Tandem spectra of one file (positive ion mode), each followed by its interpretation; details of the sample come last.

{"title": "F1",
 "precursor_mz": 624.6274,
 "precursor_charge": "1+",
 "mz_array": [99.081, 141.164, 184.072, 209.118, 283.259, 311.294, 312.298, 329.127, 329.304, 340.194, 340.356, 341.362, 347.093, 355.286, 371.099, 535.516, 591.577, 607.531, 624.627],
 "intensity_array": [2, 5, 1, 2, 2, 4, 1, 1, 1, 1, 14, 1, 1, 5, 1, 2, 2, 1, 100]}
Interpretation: Ion formula probably C40H82NO3+. Eluted at 10.4 min.
Fragment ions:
m/z 99.081 C6H11O+
m/z 141.164 C10H21+
m/z 311.294 C20H39O2+
m/z 329.304 C20H41O3+
m/z 340.356 C22H46NO+
m/z 624.627 C40H82NO3+ precursor
Chance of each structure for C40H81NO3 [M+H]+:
2-[2-hydroxyethyl(octadecyl)amino]ethyl octadecanoate, CCCCCCCCCCCCCCCCCCN(CCO)CCOC(=O)CCCCCCCCCCCCCCCCC, p=0.14
2-[2-(2-hydroxyethyl)octadecylamino]ethyl octadecanoate, CCCCCCCCCCCCCCCCCC(=O)OCCNCC(CCO)CCCCCCCCCCCCCCCC, p=0.03
not listed, p=0.83

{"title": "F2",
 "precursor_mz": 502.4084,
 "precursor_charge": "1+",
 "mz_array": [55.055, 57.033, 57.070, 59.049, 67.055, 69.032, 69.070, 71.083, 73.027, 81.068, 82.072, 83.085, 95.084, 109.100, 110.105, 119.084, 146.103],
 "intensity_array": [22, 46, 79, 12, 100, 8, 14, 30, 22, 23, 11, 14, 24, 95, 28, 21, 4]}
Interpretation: Ion formula probably C28H56NO6+. Eluted at 10.4 min.
Fragment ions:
m/z 55.055 C4H7+
m/z 57.033 C3H5O+
m/z 57.070 C4H9+
m/z 59.049 C3H7O+
m/z 67.055 C5H7+
m/z 69.070 C5H9+
m/z 83.085 C6H11+
m/z 109.100 C8H13+
m/z 119.084 C9H11+

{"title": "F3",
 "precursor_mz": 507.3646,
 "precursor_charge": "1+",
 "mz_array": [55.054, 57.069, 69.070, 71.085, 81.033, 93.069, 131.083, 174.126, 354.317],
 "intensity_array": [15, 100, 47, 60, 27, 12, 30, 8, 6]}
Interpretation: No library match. Ranked ion formulas (unconfirmed): C28H52NaO6+ (95% of fragment height). Small ions: 93.069 C7H9+, 71.085 C5H11+, 69.070 C5H9+, 57.069 C4H9+, 55.054 C4H7+. Eluted at 10.4 min.

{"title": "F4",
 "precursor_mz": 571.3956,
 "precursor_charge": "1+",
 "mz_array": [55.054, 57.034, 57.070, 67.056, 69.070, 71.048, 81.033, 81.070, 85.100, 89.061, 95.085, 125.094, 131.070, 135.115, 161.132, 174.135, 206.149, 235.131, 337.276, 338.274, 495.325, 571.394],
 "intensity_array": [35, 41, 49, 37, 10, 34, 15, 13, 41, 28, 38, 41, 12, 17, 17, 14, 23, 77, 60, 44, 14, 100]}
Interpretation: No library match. No formula scored well. Small ions: 161.132 C12H17+, 131.070 C6H11O3+, 95.085 C7H11+, 81.070 C6H9+, 69.070 C5H9+, 57.070 C4H9+, 57.034 C3H5O+, 55.054 C4H7+. Eluted at 10.4 min.

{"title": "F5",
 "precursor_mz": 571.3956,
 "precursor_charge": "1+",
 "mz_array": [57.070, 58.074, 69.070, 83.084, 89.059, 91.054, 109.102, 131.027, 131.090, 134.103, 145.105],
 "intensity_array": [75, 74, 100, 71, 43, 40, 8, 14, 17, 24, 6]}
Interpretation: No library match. No formula scored well. Small ions: 109.102 C8H13+, 91.054 C7H7+, 89.059 C4H9O2+, 69.070 C5H9+, 57.070 C4H9+. Eluted at 10.4 min.

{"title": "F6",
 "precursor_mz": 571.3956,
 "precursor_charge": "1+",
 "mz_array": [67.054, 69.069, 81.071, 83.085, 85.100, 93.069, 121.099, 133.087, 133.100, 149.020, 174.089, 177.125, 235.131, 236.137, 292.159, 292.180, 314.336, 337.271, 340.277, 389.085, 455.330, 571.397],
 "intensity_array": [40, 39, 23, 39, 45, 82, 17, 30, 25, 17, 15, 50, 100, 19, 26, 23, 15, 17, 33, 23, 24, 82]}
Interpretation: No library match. No formula scored well. Small ions: 93.069 C7H9+, 83.085 C6H11+, 81.071 C6H9+, 67.054 C5H7+. Eluted at 10.4 min.

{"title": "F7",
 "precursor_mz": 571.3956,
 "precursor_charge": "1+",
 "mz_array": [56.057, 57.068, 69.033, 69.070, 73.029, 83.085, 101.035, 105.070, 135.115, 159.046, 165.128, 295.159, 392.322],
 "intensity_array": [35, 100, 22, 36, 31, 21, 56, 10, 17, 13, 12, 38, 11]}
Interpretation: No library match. No formula scored well. Small ions: 165.128 C11H17O+, 105.070 C8H9+, 83.085 C6H11+, 69.070 C5H9+. Eluted at 10.4 min.

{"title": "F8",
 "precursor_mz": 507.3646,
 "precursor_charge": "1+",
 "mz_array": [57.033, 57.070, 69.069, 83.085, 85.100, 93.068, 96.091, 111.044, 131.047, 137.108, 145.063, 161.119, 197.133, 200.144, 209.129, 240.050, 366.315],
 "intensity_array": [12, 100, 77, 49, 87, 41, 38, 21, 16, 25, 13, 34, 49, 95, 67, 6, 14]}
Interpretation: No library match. No formula scored well. Small ions: 137.108 C8H13N2+, 83.085 C6H11+, 69.069 C5H9+, 57.070 C4H9+, 57.033 C3H5O+. Eluted at 10.5 min.

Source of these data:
Organism or sample type: Tolypocladium inflatum
Instrument: 6545 Q-TOF LC/MS
Preparation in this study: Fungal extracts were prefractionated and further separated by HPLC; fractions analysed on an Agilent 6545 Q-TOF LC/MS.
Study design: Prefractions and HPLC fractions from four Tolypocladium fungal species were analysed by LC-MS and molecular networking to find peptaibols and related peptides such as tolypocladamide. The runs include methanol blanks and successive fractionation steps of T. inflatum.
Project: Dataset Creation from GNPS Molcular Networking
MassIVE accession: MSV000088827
